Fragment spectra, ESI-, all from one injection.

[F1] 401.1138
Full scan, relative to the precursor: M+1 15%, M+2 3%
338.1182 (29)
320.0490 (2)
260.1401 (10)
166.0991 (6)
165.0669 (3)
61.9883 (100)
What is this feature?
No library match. Ranked ion formulas (unconfirmed): C15H21N4O7S- (80% of fragment height). Assuming C15H21N4O7S-: peaks explained: 260.1401 C14H18N3O2-, 166.0991 C8H12N3O-. Retention 4.2 min. Collision energy 30.

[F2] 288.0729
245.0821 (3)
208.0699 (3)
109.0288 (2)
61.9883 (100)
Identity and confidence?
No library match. Ranked ion formulas (unconfirmed): C11H14NO8- (50% of fragment height). Retention 5.0 min. Collision energy 30.

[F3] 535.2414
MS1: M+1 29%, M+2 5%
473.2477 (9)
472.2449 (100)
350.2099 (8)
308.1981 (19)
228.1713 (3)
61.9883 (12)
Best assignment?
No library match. Ranked ion formulas (unconfirmed): C25H35N4O9- (90% of fragment height). Retention 5.6 min. Collision energy 30.

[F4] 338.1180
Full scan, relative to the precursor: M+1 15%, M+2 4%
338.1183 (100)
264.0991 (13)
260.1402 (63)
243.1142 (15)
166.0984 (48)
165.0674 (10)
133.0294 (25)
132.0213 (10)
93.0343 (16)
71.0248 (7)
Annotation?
[M-H]- of C15H21N3O4S; a weak lead is CC1(C)SC(CNC(=O)C(N)c2ccc(O)cc2)NC1C(=O)O or something close to it. Class: Carboxylic acids and derivatives. Retention 3.6 min. Collision energy 30.
Assigned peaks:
- 71.0248 = C2H3N2O-
- 93.0343 = C6H5O-
- 133.0294 = C8H5O2-
- 165.0674 = C8H9N2O2-
- 166.0984 = C8H12N3O-
- 243.1142 = C14H15N2O2- (CH5NO2S lost)
- 260.1402 = C14H18N3O2- (CH2O2S lost)
- 264.0991 = C12H14N3O4- (C3H6S lost)
- 338.1183 = C15H20N3O4S- (precursor)
Chance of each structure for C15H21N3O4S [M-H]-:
- CC1(C)SC(CNC(=O)C(N)c2ccc(O)cc2)NC1C(=O)O (0.32)
- none of these (0.68)

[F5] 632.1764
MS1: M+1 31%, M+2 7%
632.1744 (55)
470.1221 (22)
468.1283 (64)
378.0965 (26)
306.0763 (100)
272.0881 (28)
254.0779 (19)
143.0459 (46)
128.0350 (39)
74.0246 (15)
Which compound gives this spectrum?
Ion formula probably C25H34N3O14S-. Class: Carboxylic acids and derivatives. Retention 4.4 min. Collision energy 30.
Assigned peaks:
- 74.0246 = C2H4NO2-
- 128.0350 = C5H6NO3-
- 143.0459 = C5H7N2O3-
- 254.0779 = C10H12N3O5-
- 272.0881 = C10H14N3O6-
- 378.0965 = C13H20N3O8S-
- 470.1221 = C19H24N3O9S-
- 632.1744 = C25H34N3O14S- (precursor)

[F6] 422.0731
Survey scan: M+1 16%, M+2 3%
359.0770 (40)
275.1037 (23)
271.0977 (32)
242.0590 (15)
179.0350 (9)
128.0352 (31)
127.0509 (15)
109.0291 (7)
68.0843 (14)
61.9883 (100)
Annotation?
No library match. Formula: undetermined. Retention 5.2 min. Collision energy 30.

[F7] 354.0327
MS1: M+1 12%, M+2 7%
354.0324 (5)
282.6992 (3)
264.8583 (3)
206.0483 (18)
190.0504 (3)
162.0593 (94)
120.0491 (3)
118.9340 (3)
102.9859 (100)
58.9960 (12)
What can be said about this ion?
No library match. Ranked ion formulas (unconfirmed): C11H16NO8S2- (82% of fragment height). If right, neutral C11H17NO8S2, [M-H]-. Assuming C11H16NO8S2-: main product ions: 206.0483 C7H12NO4S-, 162.0593 C6H12NO2S-, 102.9859 C3H3O2S-, 58.9960 C2H3S-. Retention 5.4 min. Collision energy 30.

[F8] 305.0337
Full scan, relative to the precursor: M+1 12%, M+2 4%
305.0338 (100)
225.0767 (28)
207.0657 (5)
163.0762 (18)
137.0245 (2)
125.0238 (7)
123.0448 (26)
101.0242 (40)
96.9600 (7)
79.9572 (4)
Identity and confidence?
[M-H]- of C11H14O8S; a weak lead is 4-hydroxy-5-(4-hydroxy-3-sulfooxyphenyl)pentanoic acid, O=C(O)CCC(O)Cc1ccc(O)c(OS(=O)(=O)O)c1 or something close to it. Class: Fatty Acyls. Retention 4.7 min. Collision energy 30.
Assigned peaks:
- 96.9600 = HO4S-
- 101.0242 = C4H5O3-
- 123.0448 = C7H7O2-
- 125.0238 = C6H5O3-
- 137.0245 = C7H5O3-
- 163.0762 = C10H11O2-
- 207.0657 = C11H11O4- (H2O4S lost)
- 225.0767 = C11H13O5- (SO3 lost)
- 305.0338 = C11H13O8S- (precursor)
Chance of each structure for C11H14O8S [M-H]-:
- 4-Hydroxy-5-(3',4'-dihydroxyphenyl)-valeric acid 4'-sulfate, O=C(O)CCC(O)Cc1ccc(OS(=O)(=O)O)c(O)c1 (0.09)
- 4-hydroxy-5-(4-hydroxy-3-sulfooxyphenyl)pentanoic acid, O=C(O)CCC(O)Cc1ccc(O)c(OS(=O)(=O)O)c1 (0.07)
- none of these (0.84)

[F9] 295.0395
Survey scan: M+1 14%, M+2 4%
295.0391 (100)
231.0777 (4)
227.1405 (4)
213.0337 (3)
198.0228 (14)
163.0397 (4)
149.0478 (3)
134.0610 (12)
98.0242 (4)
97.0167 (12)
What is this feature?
Ion formula probably C12H11N2O5S-. Retention 4.6 min. Collision energy 30.
Assigned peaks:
- 97.0167 = C4H3NO2-•
- 98.0242 = C4H4NO2-
- 134.0610 = C8H8NO-
- 149.0478 = C8H7NO2-•
- 163.0397 = C9H7O3-
- 198.0228 = C8H8NO3S- (C4H3NO2 lost)
- 213.0337 = C8H9N2O3S- (C4H2O2 lost)
- 231.0777 = C12H11N2O3- (O2S lost)
- 295.0391 = C12H11N2O5S- (precursor)

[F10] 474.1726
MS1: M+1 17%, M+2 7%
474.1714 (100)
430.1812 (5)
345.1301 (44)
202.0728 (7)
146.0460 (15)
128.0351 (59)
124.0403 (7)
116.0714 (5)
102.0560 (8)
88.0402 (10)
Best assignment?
Ion formula probably C19H28N3O11-. Retention 4.5 min. Collision energy 30.
Assigned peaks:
- 88.0402 = C3H6NO2-
- 102.0560 = C4H8NO2-
- 116.0714 = C5H10NO2-
- 124.0403 = C6H6NO2-
- 128.0351 = C5H6NO3-
- 146.0460 = C5H8NO4-
- 202.0728 = C8H12NO5-
- 345.1301 = C14H21N2O8-
- 430.1812 = C18H28N3O9- (CO2 lost)
- 474.1714 = C19H28N3O11- (precursor)

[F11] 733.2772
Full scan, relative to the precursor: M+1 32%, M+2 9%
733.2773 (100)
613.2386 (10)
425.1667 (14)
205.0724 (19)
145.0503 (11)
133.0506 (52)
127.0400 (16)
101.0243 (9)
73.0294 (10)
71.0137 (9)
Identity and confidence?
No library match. Formula: undetermined. Retention 1.8 min. Collision energy 30.

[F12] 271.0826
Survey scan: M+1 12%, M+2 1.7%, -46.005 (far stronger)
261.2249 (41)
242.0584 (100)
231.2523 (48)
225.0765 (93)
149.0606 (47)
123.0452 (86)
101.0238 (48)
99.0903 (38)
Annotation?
Composition C12H15O7-; not identified further. Class: Prenol lipids. Retention 5.0 min. Collision energy 30.
Assigned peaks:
- 101.0238 = C4H5O3-
- 123.0452 = C7H7O2-
- 149.0606 = C9H9O2-
- 225.0765 = C11H13O5- (CH2O2 lost)

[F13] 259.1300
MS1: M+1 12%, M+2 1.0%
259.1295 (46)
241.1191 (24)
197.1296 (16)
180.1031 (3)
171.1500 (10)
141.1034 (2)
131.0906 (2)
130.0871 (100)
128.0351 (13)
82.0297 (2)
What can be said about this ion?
[M-H]- of C11H20N2O5; a weak lead is Leu-Glu, CC(C)CC(N)C(=O)NC(CCC(=O)O)C(=O)O or something close to it. Class: Carboxylic acids and derivatives. Retention 3.3 min. Collision energy 30.
Assigned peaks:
- 128.0351 = C5H6NO3-
- 130.0871 = C6H12NO2-
- 171.1500 = C9H19N2O- (C2O4 lost)
- 197.1296 = C10H17N2O2- (CH2O3 lost)
- 241.1191 = C11H17N2O4- (H2O lost)
- 259.1295 = C11H19N2O5- (precursor)
Chance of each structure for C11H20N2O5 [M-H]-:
- Leu-Glu, CC(C)CC(N)C(=O)NC(CCC(=O)O)C(=O)O (0.10)
- Isoleucylglutamate, CCC(C)C(N)C(=O)NC(CCC(=O)O)C(=O)O (0.07)
- none of these (0.83)

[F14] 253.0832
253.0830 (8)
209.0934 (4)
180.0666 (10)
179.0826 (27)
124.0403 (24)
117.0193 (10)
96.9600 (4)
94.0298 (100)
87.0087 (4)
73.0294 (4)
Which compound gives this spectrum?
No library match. Ranked ion formulas (unconfirmed): C11H13N2O5- (93% of fragment height). If right, neutral C11H14N2O5, [M-H]-. Assuming C11H13N2O5-: fragments: 180.0666 C9H10NO3-, 179.0826 C9H11N2O2-, 124.0403 C6H6NO2-, 117.0193 C4H5O4-, 94.0298 C5H4NO-, 73.0294 C3H5O2-. The spectrum may be mixed. Retention 0.9 min. Collision energy 30.

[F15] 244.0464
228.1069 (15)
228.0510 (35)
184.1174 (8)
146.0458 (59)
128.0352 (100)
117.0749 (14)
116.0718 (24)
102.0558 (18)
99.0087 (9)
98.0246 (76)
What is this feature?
Ion formula probably C9H10NO7-. Class: Carboxylic acids and derivatives. The spectrum may be mixed. Retention 1.5 min. Collision energy 30.
Assigned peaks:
- 98.0246 = C4H4NO2-
- 99.0087 = C4H3O3-
- 128.0352 = C5H6NO3-
- 146.0458 = C5H8NO4- (C4H2O3 lost)

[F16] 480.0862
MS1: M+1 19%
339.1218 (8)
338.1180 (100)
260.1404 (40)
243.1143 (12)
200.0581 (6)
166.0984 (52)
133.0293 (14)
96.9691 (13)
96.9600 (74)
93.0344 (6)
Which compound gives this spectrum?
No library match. Formula: undetermined. Retention 0.9 min. Collision energy 30.

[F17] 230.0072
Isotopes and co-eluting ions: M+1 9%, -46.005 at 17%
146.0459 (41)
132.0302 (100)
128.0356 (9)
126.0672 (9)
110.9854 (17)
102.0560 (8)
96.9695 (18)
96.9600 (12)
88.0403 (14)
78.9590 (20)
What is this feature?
Ion formula probably C4H9NO8P-. Retention 0.8 min. Collision energy 30.
Assigned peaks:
- 78.9590 = O3P-
- 88.0403 = C3H6NO2-
- 96.9695 = H2O4P-
- 110.9854 = CH4O4P-
- 132.0302 = C4H6NO4- (H3PO4 lost)

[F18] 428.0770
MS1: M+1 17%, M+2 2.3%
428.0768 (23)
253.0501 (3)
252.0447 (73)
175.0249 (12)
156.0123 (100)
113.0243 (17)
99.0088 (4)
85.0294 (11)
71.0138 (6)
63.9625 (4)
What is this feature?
Tentatively Cc1cc(N(C2OC(C(=O)O)C(O)C(O)C2O)S(=O)(=O)c2ccc(N)cc2)no1 (C16H19N3O9S, [M-H]-). Class: Organooxygen compounds. Retention 6.2 min. Collision energy 30.
Assigned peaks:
- 71.0138 = C3H3O2-
- 85.0294 = C4H5O2-
- 99.0088 = C4H3O3-
- 113.0243 = C5H5O3-
- 156.0123 = C6H6NO2S-
- 175.0249 = C6H7O6-
- 252.0447 = C10H10N3O3S-
- 428.0768 = C16H18N3O9S- (precursor)
Chance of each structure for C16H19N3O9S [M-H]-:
- Cc1cc(N(C2OC(C(=O)O)C(O)C(O)C2O)S(=O)(=O)c2ccc(N)cc2)no1 (0.64)
- none of these (0.36)

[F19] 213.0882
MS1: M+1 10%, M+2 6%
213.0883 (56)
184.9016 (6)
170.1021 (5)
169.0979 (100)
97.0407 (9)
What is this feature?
C9H13N2O4-; most likely C9H14N2O4 as [M-H]-. No structure assigned. Retention 2.9 min. Collision energy 30.
Assigned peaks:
- 97.0407 = C4H5N2O-
- 169.0979 = C8H13N2O2- (CO2 lost)
- 213.0883 = C9H13N2O4- (precursor)

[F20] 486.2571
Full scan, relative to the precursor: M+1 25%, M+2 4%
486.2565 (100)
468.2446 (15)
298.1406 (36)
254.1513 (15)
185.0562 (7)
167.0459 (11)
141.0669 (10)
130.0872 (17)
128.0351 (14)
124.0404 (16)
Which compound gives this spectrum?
Ion formula probably C21H36N5O8-. Retention 5.8 min. Collision energy 30.
Assigned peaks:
- 124.0404 = C6H6NO2-
- 128.0351 = C5H6NO3-
- 130.0872 = C6H12NO2-
- 141.0669 = C6H9N2O2-
- 167.0459 = C7H7N2O3-
- 185.0562 = C7H9N2O4-
- 254.1513 = C12H20N3O3-
- 298.1406 = C13H20N3O5-
- 468.2446 = C21H34N5O7- (H2O lost)
- 486.2565 = C21H36N5O8- (precursor)

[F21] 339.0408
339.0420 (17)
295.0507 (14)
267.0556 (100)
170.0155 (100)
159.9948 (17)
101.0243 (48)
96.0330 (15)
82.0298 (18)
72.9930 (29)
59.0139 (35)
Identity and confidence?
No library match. Ranked ion formulas (unconfirmed): C12H11N4O6S- (100% of fragment height). If right, neutral C12H12N4O6S, [M-H]-. Assuming C12H11N4O6S-: peaks explained: 295.0507 C11H11N4O4S-, 267.0556 C10H11N4O3S-, 101.0243 C4H5O3-, 82.0298 C4H4NO-, 72.9930 C2HO3-, 59.0139 C2H3O2-. The spectrum may be mixed. Retention 5.5 min. Collision energy 30.

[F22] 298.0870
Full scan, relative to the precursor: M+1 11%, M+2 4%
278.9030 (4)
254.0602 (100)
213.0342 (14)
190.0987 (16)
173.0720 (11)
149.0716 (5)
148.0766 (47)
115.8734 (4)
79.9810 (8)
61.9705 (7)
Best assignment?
C12H16N3O4S-; most likely C12H17N3O4S as [M-H]-. No structure assigned. Retention 5.0 min. Collision energy 30.
Assigned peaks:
- 148.0766 = C9H10NO-
- 149.0716 = C8H9N2O-
- 173.0720 = C10H9N2O-
- 190.0987 = C10H12N3O-
- 213.0342 = C8H9N2O3S- (C4H7NO lost)
- 254.0602 = C10H12N3O3S- (C2H4O lost)

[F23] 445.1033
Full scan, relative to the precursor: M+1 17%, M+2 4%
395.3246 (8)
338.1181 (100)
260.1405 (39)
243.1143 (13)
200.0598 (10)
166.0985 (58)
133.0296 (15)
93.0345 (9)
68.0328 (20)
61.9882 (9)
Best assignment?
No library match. Ranked ion formulas (unconfirmed): C16H21N4O9S- (71% of fragment height). If right, neutral C16H22N4O9S, [M-H]-. Assuming C16H21N4O9S-: main product ions: 338.1181 C15H20N3O4S-, 260.1405 C14H18N3O2-, 243.1143 C14H15N2O2-, 200.0598 C5H14NO5S-, 166.0985 C8H12N3O-, 133.0296 C8H5O2-, 93.0345 C6H5O-. Retention 2.2 min. Collision energy 30.

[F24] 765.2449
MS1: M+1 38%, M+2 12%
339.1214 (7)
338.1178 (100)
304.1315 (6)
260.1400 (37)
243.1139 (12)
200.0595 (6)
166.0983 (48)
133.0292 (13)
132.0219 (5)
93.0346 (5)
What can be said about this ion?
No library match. Formula: undetermined. Retention 2.3 min. Collision energy 30.

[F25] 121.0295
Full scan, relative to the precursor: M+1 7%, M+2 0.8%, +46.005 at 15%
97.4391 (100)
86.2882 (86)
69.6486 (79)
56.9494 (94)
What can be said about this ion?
Composition C7H5O2-; not identified further. May be an in-source fragment. Some main peaks are unassigned, so the spectrum may be mixed. Retention 4.5 min. Collision energy 30.

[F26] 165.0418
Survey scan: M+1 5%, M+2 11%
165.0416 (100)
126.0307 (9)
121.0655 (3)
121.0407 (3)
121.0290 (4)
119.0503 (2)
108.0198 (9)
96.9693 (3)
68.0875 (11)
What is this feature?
Likely 1-Methylxanthine, Cn1c(=O)[nH]c2nc[nH]c2c1=O (C6H6N4O2, [M-H]-). Retention 2.2 min. Collision energy 30.

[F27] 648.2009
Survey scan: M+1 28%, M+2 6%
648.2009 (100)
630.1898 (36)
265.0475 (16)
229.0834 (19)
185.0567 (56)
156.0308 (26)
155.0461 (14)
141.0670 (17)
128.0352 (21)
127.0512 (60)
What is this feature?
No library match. Ranked ion formulas (unconfirmed): C27H33F3N3O12- (97% of fragment height). Mass differences fit H2O to 630.1898. Retention 2.1 min. Collision energy 30.

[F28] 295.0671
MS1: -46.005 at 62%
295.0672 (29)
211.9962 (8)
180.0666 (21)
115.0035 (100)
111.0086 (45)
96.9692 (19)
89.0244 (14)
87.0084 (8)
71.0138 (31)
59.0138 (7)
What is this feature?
Ion formula probably C10H15O10-. Retention 0.9 min. Collision energy 30.
Assigned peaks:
- 59.0138 = C2H3O2-
- 71.0138 = C3H3O2-
- 87.0084 = C3H3O3-
- 89.0244 = C3H5O3-
- 111.0086 = C5H3O3-
- 115.0035 = C4H3O4-
- 295.0672 = C10H15O10- (precursor)

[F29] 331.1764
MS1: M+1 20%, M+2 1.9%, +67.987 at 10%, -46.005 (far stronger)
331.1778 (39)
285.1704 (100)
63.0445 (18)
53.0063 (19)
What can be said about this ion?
Ion formula probably C16H27O7-. Retention 6.0 min. Collision energy 30.
Assigned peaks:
- 63.0445 = C2H7O2-
- 285.1704 = C15H25O5- (CH2O2 lost)
- 331.1778 = C16H27O7- (precursor)

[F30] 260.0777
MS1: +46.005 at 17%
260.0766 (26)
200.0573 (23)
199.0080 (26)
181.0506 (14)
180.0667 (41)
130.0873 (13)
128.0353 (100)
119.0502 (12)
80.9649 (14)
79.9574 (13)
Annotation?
Ion formula probably C10H14NO7-. This ion alone may not settle the call. Retention 1.3 min. Collision energy 30.
Assigned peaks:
- 119.0502 = C8H7O-
- 128.0353 = C5H6NO3-
- 130.0873 = C6H12NO2-
- 180.0667 = C9H10NO3- (CH4O4 lost)
- 181.0506 = C9H9O4- (CH5NO3 lost)
- 260.0766 = C10H14NO7- (precursor)

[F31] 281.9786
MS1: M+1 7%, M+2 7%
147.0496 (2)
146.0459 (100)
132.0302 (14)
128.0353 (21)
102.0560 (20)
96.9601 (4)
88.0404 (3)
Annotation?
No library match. Formula: undetermined. Retention 0.8 min. Collision energy 30.

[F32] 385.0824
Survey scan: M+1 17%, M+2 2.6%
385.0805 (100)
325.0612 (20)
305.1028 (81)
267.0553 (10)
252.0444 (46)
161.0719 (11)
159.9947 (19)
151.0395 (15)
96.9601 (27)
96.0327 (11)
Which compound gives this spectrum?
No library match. Formula: undetermined. Mass differences fit C2H4O2 to 325.0612. Retention 5.7 min. Collision energy 30.

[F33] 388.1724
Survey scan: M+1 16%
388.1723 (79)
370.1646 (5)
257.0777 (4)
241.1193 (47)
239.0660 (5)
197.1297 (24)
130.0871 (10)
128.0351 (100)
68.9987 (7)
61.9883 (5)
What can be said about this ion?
[M-H]- of C16H27N3O8; a weak lead is CC(C)CC(NC(=O)CCC(N)C(=O)O)C(=O)NC(CCC(=O)O)C(=O)O or something close to it. Class: Carboxylic acids and derivatives. Retention 4.6 min. Collision energy 30.
Assigned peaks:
- 68.9987 = C3HO2-
- 128.0351 = C5H6NO3-
- 130.0871 = C6H12NO2-
- 197.1297 = C10H17N2O2-
- 241.1193 = C11H17N2O4-
- 257.0777 = C10H13N2O6-
- 388.1723 = C16H26N3O8- (precursor)

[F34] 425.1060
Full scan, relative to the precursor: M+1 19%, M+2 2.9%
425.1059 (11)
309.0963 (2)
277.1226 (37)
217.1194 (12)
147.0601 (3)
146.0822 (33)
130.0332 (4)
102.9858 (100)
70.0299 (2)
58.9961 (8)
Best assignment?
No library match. Ranked ion formulas (unconfirmed): C15H25N2O8S2- (94% of fragment height). Assuming C15H25N2O8S2-: fragments: 277.1226 C11H21N2O4S-, 217.1194 C9H17N2O4-, 146.0822 C6H12NO3-, 102.9858 C3H3O2S-, 58.9961 C2H3S-. Retention 5.9 min. Collision energy 30.

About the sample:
Mass spectrometer: Thermo Scientific Q Exactive Plus
